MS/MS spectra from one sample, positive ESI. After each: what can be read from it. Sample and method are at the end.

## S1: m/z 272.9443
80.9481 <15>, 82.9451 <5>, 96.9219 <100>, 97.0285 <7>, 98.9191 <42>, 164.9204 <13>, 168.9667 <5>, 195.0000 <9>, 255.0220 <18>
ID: Reads as inorganic or metal-containing ion. A better scan would help confirm this. Retention time: 0.6 min.

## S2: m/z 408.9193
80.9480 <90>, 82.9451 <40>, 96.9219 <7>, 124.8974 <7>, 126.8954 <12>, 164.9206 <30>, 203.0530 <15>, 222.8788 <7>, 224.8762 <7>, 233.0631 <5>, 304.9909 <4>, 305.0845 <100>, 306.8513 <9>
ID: Reads as inorganic or metal-containing ion. Retention time: 0.6 min.

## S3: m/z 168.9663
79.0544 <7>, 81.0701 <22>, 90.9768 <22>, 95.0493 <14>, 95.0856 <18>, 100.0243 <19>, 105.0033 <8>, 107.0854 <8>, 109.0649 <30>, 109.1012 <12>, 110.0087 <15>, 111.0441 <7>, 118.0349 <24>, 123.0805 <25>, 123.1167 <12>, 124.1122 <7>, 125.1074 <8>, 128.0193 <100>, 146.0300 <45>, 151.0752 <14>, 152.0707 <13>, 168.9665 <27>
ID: No confident formula. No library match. Retention time: 0.6 min.

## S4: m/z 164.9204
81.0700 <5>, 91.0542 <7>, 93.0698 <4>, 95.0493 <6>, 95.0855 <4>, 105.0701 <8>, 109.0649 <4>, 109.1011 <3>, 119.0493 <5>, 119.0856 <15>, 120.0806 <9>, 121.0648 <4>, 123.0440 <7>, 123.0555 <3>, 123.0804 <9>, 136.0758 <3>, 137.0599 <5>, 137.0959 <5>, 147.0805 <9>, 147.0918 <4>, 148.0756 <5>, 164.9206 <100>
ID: No confident formula. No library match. Retention time: 0.6 min.

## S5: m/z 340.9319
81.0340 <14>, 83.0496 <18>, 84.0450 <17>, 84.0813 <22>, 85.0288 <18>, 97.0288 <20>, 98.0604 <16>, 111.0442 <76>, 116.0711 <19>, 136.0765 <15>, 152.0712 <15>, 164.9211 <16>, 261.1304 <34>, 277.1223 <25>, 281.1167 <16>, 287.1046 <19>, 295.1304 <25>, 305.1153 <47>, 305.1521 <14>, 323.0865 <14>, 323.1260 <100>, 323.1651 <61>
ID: Reads as inorganic or metal-containing ion. A better scan would help confirm this. Retention time: 0.6 min.

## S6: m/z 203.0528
81.0701 <11>, 95.0856 <18>, 97.0649 <11>, 99.0441 <100> <C5H7O2+>, 99.0804 <5>, 123.0805 <14>, 141.0910 <43>, 203.0524 <12> <C6H12NaO6+ (precursor)>
ID: Best ion formula, uncertain: C6H12NaO6+. A better scan would help confirm this. Retention time: 0.7 min.

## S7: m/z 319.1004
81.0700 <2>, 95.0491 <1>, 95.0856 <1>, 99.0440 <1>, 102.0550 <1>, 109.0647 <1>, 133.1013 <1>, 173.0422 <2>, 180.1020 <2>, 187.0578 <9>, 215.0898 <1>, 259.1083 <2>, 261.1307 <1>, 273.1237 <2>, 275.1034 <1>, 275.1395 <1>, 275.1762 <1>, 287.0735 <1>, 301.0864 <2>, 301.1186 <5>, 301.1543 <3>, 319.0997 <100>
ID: Likely formula C11H20O9 ([M+Na]+, ion C11H20NaO9+). Retention time: 0.7 min.

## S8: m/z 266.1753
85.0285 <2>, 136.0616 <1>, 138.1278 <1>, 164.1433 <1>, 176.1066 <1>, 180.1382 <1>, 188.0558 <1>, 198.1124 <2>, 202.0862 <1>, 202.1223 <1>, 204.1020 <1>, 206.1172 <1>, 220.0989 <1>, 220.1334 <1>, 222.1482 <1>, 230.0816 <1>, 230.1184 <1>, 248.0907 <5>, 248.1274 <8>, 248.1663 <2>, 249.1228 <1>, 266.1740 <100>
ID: Ion formula C15H24NO3+; adduct and structure open. A better scan would help confirm this. Retention time: 0.7 min.

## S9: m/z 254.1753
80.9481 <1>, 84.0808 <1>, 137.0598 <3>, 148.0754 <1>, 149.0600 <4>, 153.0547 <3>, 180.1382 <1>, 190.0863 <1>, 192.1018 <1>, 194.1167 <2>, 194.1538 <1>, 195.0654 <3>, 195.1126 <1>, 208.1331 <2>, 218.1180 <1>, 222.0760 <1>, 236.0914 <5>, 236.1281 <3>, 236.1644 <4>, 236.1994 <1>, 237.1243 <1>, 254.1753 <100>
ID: Ion formula C14H24NO3+; adduct and structure open. This ion alone may not settle the call. Retention time: 0.7 min.

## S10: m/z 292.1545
80.9481 <1>, 98.0601 <1> <C5H8NO+>, 99.0441 <1> <C5H7O2+>, 111.0440 <1> <C6H7O2+>, 188.1066 <1> <C12H14NO+>, 204.1011 <1> <C12H14NO2+ (C4H8O2 lost)>, 228.1030 <1> <C14H14NO2+ (C2H8O2 lost)>, 228.1388 <1> <C15H18NO+ (CH2O2 + H2O lost)>, 230.1185 <1> <C14H16NO2+ (C2H6O2 lost)>, 230.1537 <1> <C15H20NO+ (CH2O3 lost)>, 232.1325 <1> <C14H18NO2+ (C2H4O2 lost)>, 246.1107 <2>, 246.1494 <1> <C15H20NO2+ (CH2O2 lost)>, 248.1634 <1>, 256.1351 <1>, 260.1204 <1>, 264.1237 <1> <C14H18NO4+ (C2H4 lost)>, 274.1085 <4>, 274.1451 <4>, 274.1812 <2>, 275.1402 <1>, 292.1552 <100> <C16H22NO4+ (precursor)>
ID: Ion formula C16H22NO4+; adduct and structure open. Retention time: 0.7 min.

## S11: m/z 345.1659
80.9480 <3>, 84.0809 <2> <C5H10N+>, 164.9207 <4>, 197.0923 <16> <C9H13N2O3+>, 210.1002 <3>, 211.1079 <26> <C10H15N2O3+>, 212.1158 <8> <C10H16N2O3+•>, 213.1232 <4> <C10H17N2O3+>, 225.1242 <4> <C11H17N2O3+>, 238.0937 <5>, 242.0898 <2>, 256.1054 <15> <C11H16N2O5+•>, 257.1132 <31> <C11H17N2O5+ (C4H8O2 lost)>, 271.1290 <60> <C12H19N2O5+ (C3H6O2 lost)>, 345.1667 <100> <C15H25N2O7+ (precursor)>
ID: Likely formula C15H24N2O7 ([M+H]+, ion C15H25N2O7+). Retention time: 0.7 min.

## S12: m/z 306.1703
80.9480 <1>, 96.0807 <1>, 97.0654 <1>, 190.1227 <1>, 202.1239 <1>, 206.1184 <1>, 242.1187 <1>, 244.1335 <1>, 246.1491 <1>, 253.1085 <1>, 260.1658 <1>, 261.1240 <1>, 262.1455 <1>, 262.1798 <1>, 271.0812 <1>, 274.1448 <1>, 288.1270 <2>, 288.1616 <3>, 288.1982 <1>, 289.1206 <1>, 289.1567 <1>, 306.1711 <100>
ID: Ion formula C17H24NO4+; adduct and structure open. A better scan would help confirm this. Retention time: 0.7 min.

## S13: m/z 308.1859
80.9482 <2>, 84.0810 <1> <C5H10N+>, 85.0286 <1> <C4H5O2+>, 98.0601 <1> <C5H8NO+>, 99.0441 <1> <C5H7O2+>, 111.0440 <1> <C6H7O2+>, 124.0755 <1> <C7H10NO+>, 138.0551 <1> <C7H8NO2+>, 178.1593 <1> <C12H20N+>, 180.1020 <1> <C10H14NO2+>, 244.0963 <1>, 246.1498 <1> <C15H20NO2+ (C2H6O2 lost)>, 248.1282 <1> <C14H18NO3+ (C3H8O lost)>, 262.1087 <1>, 262.1459 <1>, 264.1959 <1> <C16H26NO2+ (CO2 lost)>, 290.1048 <1>, 290.1419 <2>, 290.1756 <2> <C17H24NO3+ (H2O lost)>, 291.0982 <1>, 291.1339 <4>, 308.1860 <100> <C17H26NO4+ (precursor)>
ID: Ion formula C17H26NO4+; adduct and structure open. A better scan would help confirm this. Retention time: 0.7 min.

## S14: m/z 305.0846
80.9482 <2>, 82.9451 <2>, 85.0286 <1> <C4H5O2+>, 97.0649 <4> <C6H9O+>, 99.0439 <2> <C5H7O2+>, 111.0440 <1> <C6H7O2+>, 114.0551 <1>, 123.0806 <1> <C8H11O+>, 139.0756 <1> <C8H11O2+>, 157.0864 <3> <C8H13O3+>, 173.0423 <7> <C5H10NaO5+>, 181.1225 <1>, 245.1291 <1>, 247.0794 <1> <C8H16NaO7+ (C2H2O2 lost)>, 261.1280 <1>, 261.1602 <1>, 273.0932 <2>, 273.1237 <2>, 287.0727 <2>, 287.1024 <1>, 287.1364 <4>, 305.0845 <100> <C10H18NaO9+ (precursor)>
ID: Likely formula C10H18O9 ([M+Na]+, ion C10H18NaO9+). This ion alone may not settle the call. Retention time: 0.7 min.

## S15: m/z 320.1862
80.9481 <3>, 82.9451 <2>, 83.0492 <1> <C5H7O+>, 99.0442 <1> <C5H7O2+>, 116.0710 <1> <C5H10NO2+>, 176.1433 <2> <C12H18N+>, 180.1024 <1> <C10H14NO2+>, 202.1222 <1> <C13H16NO+>, 206.0498 <2>, 230.1537 <3> <C15H20NO+ (C3H6O3 lost)>, 239.0907 <1>, 246.1495 <2> <C15H20NO2+ (C3H6O2 lost)>, 258.1488 <2> <C16H20NO2+ (C2H6O2 lost)>, 267.0880 <1>, 284.1299 <1>, 285.0978 <1>, 288.1068 <1>, 302.1416 <3>, 302.1770 <1>, 303.1021 <1>, 303.1352 <1>, 320.1862 <100> <C18H26NO4+ (precursor)>
ID: Best ion formula, uncertain: C18H26NO4+. A better scan would help confirm this. Retention time: 0.7 min.

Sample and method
Source given for the study: environmental samples
MS platform: Q Exactive
Study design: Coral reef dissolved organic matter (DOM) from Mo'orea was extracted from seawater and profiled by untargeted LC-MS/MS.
Material: seawater DOM (PPL extract)
Setting: coral reef, Mo'orea
Method: Q Exactive LC-MS/MS, PPL extract
Dataset: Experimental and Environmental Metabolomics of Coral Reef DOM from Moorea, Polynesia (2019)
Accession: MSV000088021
